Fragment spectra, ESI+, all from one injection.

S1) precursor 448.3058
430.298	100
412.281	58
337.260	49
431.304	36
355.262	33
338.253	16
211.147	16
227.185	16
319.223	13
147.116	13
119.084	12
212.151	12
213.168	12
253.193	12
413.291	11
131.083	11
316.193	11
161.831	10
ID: Ion formula C26H42NO5+; adduct and structure open. Retention 287 s.

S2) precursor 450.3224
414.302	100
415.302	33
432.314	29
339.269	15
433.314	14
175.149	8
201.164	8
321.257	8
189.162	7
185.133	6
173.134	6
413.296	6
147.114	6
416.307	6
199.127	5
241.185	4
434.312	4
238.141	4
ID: Ion formula C26H44NO5+; adduct and structure open. This scan alone may not settle the call. Retention 285 s.

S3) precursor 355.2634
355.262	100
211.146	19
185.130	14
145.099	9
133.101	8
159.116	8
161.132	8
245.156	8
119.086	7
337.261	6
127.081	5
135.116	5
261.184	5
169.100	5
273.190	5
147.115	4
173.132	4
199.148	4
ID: Ion formula C24H35O2+; adduct and structure open. Retention 281 s.

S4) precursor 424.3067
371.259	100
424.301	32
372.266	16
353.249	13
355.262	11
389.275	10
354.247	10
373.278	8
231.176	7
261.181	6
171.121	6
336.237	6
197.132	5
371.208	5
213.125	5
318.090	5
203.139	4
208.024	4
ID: Tentative composition C24H42NO5+. Retention 278 s.

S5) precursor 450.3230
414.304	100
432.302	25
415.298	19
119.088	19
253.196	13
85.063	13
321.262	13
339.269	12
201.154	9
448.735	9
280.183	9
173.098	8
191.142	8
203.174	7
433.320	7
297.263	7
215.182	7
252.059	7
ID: Tentative composition C26H44NO5+. Retention 284 s.

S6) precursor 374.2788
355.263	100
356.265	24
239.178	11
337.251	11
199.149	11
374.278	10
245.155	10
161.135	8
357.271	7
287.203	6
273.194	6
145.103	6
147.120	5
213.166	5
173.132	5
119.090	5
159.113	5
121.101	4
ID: Tentative composition C24H37O3+. The selected precursor is its M+1 isotope peak. Confidence 0.73. Retention 281 s.

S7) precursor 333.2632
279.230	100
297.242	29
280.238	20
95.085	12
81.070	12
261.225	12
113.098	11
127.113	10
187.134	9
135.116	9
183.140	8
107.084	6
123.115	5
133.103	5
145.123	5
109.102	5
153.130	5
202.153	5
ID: C18H37O5+; most likely C18H36O5 as [M+H]+. No structure assigned. This scan alone may not settle the call. Confidence 0.72. Retention 286 s.
Assigned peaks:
  81.070 C6H9+
  95.085 C7H11+
  107.084 C8H11+
  109.102 C8H13+
  135.116 C10H15+
  279.230 C18H31O2+
  297.242 C18H33O3+

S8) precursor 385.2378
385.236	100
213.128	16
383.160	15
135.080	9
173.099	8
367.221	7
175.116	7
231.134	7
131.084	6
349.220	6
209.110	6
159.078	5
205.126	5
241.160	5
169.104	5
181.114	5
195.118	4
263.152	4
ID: Ion formula C24H33O4+; adduct and structure open. This scan alone may not settle the call. Retention 281 s.

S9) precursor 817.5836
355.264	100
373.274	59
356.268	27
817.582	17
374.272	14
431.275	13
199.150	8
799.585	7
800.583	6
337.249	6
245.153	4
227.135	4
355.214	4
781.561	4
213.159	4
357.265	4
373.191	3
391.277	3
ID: Ion formula C48H81O10+; adduct and structure open. This scan alone may not settle the call. Retention 280 s.

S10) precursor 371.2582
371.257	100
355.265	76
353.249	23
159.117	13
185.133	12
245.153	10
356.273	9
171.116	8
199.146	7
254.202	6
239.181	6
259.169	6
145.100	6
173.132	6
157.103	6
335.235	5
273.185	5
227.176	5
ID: Ion formula C24H35O3+; adduct and structure open. This scan alone may not settle the call. Retention 278 s.

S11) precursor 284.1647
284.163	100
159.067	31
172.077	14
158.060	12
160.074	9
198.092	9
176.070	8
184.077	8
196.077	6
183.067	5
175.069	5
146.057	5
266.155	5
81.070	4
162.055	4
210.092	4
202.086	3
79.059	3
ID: C18H22NO2+; most likely C18H21NO2 as [M+H]+. No structure assigned. Class: Quinolines and derivatives. Confidence 0.88. Retention 281 s.
Structure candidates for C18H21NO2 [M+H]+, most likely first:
  2-(3-hydroxynona-4,6-dienyl)-1H-quinolin-4-one, CCC=CC=CC(O)CCc1cc(=O)c2ccccc2[nH]1, p=14%
  2-[(3Z,5Z,7S)-7-hydroxynona-3,5-dienyl]-1H-quinolin-4-one, CCC(O)C=CC=CCCc1cc(=O)c2ccccc2[nH]1, p=6%
  none of these, p=80%
Assigned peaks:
  81.070 C6H9+
  158.060 C10H8NO+
  159.067 C10H9NO+•
  162.055 C9H8NO2+
  176.070 C10H10NO2+
  183.067 C12H9NO+•
  198.092 C13H12NO+
  202.086 C12H12NO2+
  210.092 C14H12NO+
  284.163 precursor

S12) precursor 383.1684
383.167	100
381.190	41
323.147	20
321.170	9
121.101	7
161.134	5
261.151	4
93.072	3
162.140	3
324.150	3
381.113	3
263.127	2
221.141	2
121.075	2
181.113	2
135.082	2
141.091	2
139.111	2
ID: Tentative composition C17H28NaO8+. This scan alone may not settle the call. Retention 278 s.

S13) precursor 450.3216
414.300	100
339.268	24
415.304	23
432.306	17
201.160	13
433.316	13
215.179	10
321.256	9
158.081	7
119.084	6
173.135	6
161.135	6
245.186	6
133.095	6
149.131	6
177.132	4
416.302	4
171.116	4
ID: [M+H]+ of C26H43NO5; best candidate, uncertain: glycodeoxycholic acid, CC(CCC(=O)NCC(=O)O)C1CCC2C3CCC4CC(O)CCC4(C)C3CC(O)C12C. Class: Steroids and steroid derivatives. This scan alone may not settle the call. Confidence 0.54. Retention 284 s.
Structure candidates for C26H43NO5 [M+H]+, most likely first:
  glycodeoxycholic acid, CC(CCC(=O)NCC(=O)O)C1CCC2C3CCC4CC(O)CCC4(C)C3CC(O)C12C, p=54%
  Glycohyodeoxycholic acid, CC(CCC(=O)NCC(=O)O)C1CCC2C3CC(O)C4CC(O)CCC4(C)C3CCC12C, p=3%
  none of these, p=43%
Assigned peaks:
  158.081 C7H12NO3+
  171.116 C13H15+
  215.179 C16H23+
  321.256 C24H33+
  339.268 C24H35O+
  414.300 C26H40NO3+
  433.316 C26H43NO4+•

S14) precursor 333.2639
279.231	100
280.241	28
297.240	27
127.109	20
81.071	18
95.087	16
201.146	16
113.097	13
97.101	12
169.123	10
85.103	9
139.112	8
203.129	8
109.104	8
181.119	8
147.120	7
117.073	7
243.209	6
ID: C18H37O5+; most likely C18H36O5 as [M+H]+. No structure assigned. This scan alone may not settle the call. Confidence 0.72. Retention 287 s.
Assigned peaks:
  97.101 C7H13+
  139.112 C9H15O+
  243.209 C18H27+
  279.231 C18H31O2+
  297.240 C18H33O3+

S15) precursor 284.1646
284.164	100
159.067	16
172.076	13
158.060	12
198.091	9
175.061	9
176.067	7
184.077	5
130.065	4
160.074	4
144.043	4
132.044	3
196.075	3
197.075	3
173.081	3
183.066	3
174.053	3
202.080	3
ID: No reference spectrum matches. No confident formula. Fragments with one fitting formula: 130.065 C9H8N+. Often a marker: 130.065 (indole methylene); isomers are possible. Retention 283 s.

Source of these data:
Species: Homo sapiens
MS platform: maXis impact HD
Study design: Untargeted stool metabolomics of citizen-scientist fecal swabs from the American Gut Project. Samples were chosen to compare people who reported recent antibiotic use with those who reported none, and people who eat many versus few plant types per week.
Extract: 90% ethanol-water
Material: stool (fecal swab)
Method: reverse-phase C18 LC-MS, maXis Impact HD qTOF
Study: American Gut Phase 1 - Metabolomics
